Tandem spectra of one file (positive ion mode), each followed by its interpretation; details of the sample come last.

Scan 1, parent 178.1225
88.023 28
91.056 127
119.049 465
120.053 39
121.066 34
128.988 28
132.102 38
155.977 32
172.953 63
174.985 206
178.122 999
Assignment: The ion is C11H16NO+. This scan alone may not settle the call. RT = 0.9 min.
Peaks:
91.056 = C7H7+ (loss of C4H9NO)
119.049 = C8H7O+ (loss of C3H9N)
121.066 = C8H9O+ (loss of C3H7N)
178.122 = C11H16NO+ precursor

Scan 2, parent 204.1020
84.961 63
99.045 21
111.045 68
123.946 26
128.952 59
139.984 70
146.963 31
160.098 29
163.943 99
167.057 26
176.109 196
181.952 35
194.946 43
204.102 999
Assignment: Ion formula probably C12H14NO2+. RT = 0.9 min

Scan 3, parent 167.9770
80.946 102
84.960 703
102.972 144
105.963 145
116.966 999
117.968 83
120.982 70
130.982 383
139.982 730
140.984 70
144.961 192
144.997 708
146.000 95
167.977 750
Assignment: Likely inorganic or metal-containing ion. RT = 1.0 min

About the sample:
Acquired on: Q Exactive
Preparation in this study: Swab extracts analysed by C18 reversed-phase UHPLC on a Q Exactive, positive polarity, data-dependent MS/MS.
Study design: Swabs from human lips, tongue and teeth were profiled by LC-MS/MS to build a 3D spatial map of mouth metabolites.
Run type: standard
Method: C18 RP-UHPLC, Q Exactive, positive mode
Data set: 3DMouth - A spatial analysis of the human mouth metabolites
